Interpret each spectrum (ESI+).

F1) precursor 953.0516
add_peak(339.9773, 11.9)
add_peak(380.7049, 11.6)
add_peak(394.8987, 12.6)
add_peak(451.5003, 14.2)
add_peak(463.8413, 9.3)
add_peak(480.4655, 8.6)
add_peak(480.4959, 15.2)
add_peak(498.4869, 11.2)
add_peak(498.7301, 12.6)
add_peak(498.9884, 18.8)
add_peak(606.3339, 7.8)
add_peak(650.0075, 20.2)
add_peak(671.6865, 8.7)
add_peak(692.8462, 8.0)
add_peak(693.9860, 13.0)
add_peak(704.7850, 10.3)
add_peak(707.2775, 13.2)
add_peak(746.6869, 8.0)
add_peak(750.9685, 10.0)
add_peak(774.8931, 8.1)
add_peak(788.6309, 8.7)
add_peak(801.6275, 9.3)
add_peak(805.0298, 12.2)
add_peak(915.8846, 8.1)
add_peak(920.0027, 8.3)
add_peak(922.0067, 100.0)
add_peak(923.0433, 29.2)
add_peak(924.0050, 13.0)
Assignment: Neutral losses: CH2O to 923.0433, CH5N to 922.0067. RT = 783 s

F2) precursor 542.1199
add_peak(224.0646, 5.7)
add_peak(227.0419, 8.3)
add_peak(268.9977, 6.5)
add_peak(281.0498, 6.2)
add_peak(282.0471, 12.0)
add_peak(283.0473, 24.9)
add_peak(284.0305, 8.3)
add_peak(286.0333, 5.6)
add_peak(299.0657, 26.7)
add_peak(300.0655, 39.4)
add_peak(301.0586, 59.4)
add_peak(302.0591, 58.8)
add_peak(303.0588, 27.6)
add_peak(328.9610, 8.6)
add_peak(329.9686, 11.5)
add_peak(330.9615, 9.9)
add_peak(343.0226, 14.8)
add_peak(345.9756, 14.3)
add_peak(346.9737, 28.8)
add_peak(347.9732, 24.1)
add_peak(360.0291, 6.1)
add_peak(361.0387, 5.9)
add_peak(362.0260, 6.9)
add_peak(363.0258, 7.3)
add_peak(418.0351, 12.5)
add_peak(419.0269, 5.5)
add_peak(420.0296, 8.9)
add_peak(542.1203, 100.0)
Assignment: Ranked ion formulas (unconfirmed): C23H25N3NaO9S+ 0.13. RT = 635 s

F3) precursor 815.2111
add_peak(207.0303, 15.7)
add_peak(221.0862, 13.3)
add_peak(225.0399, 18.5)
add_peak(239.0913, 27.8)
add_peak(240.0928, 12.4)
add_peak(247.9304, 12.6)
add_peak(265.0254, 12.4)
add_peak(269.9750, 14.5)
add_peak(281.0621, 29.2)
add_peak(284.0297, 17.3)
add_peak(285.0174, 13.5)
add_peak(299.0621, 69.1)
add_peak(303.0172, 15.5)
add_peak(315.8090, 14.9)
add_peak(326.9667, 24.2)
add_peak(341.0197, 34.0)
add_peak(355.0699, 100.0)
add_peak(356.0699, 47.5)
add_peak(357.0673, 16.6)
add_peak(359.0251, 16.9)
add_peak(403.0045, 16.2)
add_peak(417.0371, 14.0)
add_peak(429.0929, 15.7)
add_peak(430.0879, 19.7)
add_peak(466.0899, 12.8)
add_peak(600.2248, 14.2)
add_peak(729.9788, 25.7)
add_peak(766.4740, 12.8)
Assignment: Likely siloxane background ion. This scan alone may not settle the call. Estimated probability 0.93. RT = 628 s

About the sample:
MS platform: maXis
Run details: run type: standard; method: C18 reversed phase, ESI, maXis Q-TOF
Data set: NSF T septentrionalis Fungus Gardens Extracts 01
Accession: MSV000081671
